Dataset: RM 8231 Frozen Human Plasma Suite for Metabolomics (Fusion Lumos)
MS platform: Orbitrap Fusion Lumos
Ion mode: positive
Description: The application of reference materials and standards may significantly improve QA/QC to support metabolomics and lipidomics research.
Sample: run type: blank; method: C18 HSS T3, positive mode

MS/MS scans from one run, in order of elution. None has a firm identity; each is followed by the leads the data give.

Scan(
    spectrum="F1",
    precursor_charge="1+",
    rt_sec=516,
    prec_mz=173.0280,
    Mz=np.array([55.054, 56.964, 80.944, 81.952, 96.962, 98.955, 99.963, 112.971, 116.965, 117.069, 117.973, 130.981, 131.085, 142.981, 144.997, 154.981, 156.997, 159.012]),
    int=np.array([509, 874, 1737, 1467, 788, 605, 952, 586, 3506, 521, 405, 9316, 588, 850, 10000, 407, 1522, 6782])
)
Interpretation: Reads as inorganic or metal-containing ion. A better scan would help confirm this.

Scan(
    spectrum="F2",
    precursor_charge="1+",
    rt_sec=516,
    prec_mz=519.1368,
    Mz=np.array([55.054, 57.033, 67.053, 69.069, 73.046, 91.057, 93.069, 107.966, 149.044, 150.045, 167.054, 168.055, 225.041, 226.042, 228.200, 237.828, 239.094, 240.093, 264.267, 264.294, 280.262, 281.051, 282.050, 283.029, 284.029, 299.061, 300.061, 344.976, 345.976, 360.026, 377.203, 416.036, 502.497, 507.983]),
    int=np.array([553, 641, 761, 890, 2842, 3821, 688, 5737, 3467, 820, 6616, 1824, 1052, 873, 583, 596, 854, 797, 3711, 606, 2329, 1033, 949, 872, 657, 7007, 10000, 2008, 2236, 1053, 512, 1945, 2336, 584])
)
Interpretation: By mass alone: 93.069 C7H9+, 69.069 C5H9+, 67.053 C5H7+, 57.033 C3H5O+, 55.054 C4H7+.

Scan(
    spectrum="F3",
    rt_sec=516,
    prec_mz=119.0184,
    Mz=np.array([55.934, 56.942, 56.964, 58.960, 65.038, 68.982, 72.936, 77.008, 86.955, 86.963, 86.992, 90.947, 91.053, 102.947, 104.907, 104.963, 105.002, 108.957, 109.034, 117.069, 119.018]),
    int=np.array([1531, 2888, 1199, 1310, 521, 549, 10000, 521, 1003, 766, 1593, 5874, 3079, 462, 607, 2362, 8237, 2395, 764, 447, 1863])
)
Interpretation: Reads as magnesium adduct ion (MgC2H7O4+).

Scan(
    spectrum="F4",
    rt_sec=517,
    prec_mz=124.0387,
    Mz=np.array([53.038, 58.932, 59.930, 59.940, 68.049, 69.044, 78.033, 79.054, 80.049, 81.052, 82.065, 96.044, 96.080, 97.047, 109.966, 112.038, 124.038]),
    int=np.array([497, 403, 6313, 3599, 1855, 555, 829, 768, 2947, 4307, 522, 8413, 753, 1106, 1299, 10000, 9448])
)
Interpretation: Likely formula C6H5NO2 ([M+H]+, ion C6H6NO2+).
Peak assignments: 53.038 C4H5+ (loss of C2HNO2); 68.049 C4H6N+ (loss of C2O2); 78.033 C5H4N+ (loss of CH2O2); 80.049 C5H6N+ (loss of CO2); 96.044 C5H6NO+ (loss of CO); 124.038 precursor
Structure candidates for C6H5NO2 [M+H]+, most likely first: nicotinic acid, O=C(O)c1cccnc1: 0.22; 5-hydroxypyridine-2-carbaldehyde, O=Cc1ccc(O)cn1: 0.11; something else: 0.67

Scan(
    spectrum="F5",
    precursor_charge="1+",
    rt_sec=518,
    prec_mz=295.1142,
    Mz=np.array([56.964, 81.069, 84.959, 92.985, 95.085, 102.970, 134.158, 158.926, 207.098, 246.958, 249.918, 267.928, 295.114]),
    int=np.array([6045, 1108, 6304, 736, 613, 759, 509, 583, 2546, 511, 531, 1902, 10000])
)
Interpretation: By mass alone: 95.085 C7H11+, 81.069 C6H9+.

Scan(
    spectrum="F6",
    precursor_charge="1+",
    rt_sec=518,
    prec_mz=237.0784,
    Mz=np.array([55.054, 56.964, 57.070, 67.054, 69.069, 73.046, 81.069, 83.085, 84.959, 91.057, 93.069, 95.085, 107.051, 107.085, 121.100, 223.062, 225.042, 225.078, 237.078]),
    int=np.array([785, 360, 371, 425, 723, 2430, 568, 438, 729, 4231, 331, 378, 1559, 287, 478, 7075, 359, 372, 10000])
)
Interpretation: Reads as siloxane background ion.

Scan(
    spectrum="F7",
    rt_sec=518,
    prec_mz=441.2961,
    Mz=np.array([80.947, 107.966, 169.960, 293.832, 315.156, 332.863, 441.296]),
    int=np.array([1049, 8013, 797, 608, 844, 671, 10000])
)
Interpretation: Ion formula probably C26H42NaO4+.

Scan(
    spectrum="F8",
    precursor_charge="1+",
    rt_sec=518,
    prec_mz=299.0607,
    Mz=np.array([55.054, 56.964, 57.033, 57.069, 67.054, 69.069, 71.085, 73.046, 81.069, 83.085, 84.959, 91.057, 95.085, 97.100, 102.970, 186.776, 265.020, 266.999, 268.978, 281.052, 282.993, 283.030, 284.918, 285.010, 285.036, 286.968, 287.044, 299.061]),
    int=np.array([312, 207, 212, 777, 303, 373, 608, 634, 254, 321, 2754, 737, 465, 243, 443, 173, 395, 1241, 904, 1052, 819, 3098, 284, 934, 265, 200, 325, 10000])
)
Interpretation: By mass alone: 97.100 C7H13+, 95.085 C7H11+, 83.085 C6H11+, 81.069 C6H9+, 71.085 C5H11+, 69.069 C5H9+, 67.054 C5H7+, 57.069 C4H9+, 57.033 C3H5O+, 55.054 C4H7+.

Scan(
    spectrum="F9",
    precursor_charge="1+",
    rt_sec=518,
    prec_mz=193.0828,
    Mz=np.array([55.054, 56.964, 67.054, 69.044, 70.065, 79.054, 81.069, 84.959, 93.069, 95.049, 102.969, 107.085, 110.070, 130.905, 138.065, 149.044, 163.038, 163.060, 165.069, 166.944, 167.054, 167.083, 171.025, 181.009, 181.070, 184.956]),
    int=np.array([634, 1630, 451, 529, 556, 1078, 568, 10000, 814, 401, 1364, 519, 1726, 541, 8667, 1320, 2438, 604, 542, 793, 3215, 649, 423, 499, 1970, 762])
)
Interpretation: Ion formula probably C9H14NaO3+. Another ion of the same compound would help confirm this. Some main peaks are unassigned, so the spectrum may be mixed.

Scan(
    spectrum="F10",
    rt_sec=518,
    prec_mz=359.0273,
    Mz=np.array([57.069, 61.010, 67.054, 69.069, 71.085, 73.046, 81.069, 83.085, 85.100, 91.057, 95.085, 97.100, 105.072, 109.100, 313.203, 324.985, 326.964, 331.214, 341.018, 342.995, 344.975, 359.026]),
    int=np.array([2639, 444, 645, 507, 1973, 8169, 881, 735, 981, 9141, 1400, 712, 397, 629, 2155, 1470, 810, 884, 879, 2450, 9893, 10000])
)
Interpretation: By mass alone: 109.100 C8H13+, 97.100 C7H13+, 95.085 C7H11+, 85.100 C6H13+, 83.085 C6H11+, 81.069 C6H9+, 71.085 C5H11+, 69.069 C5H9+, 67.054 C5H7+, 57.069 C4H9+.

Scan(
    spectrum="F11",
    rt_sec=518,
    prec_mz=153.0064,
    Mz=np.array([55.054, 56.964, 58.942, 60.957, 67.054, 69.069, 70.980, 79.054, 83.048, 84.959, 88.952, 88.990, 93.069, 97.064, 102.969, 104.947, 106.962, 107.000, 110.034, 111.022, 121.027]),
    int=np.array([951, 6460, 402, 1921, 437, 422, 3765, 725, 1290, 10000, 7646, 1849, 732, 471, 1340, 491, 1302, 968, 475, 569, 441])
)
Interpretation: Losses from the precursor: CH2O2 + H2O to 88.990.

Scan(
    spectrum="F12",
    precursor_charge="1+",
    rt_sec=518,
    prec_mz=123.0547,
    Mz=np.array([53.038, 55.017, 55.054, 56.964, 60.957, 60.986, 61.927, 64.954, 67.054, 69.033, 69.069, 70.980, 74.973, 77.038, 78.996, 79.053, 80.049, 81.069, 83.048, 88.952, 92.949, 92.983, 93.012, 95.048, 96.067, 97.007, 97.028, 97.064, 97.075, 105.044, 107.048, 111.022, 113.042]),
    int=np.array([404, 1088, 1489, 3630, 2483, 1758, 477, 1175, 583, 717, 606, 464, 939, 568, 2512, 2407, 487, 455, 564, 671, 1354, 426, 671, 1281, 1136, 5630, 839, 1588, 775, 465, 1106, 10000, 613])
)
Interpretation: Ion formula C6H7N2O+; adduct and structure open. A better scan would help confirm this. Some main peaks are unassigned, so the spectrum may be mixed.

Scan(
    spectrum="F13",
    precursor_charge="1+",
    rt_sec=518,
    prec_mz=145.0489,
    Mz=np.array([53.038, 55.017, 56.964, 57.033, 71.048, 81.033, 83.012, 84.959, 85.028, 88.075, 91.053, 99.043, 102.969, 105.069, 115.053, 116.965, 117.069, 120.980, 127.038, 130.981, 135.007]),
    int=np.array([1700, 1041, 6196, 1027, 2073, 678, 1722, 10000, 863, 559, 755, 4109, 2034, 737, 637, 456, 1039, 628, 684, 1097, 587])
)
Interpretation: Ion formula C6H9O4+; adduct and structure open. Some main peaks are unassigned, so the spectrum may be mixed.

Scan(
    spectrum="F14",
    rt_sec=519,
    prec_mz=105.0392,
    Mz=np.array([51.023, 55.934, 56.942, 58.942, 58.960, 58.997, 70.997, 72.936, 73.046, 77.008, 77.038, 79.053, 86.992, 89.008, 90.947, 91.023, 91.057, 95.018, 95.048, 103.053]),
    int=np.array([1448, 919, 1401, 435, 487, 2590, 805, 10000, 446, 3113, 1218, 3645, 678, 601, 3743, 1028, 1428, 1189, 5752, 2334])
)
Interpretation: Losses from the precursor: C2H4 to 77.008, C2H6O to 58.997.

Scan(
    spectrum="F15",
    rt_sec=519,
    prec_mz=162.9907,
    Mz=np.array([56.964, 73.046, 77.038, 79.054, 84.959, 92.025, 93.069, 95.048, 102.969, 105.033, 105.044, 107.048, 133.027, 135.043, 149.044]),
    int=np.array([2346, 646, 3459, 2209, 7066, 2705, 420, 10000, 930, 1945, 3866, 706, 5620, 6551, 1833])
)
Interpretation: Reads as calcium adduct ion (CaC3H7O5+).

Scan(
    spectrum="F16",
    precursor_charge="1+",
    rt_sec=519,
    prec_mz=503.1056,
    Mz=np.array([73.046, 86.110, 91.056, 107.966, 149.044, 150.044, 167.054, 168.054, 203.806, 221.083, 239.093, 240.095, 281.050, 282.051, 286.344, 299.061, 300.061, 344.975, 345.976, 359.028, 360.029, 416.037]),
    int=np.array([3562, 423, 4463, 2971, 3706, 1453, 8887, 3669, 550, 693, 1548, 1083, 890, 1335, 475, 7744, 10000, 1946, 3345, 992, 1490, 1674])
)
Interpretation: Reads as siloxane background ion.
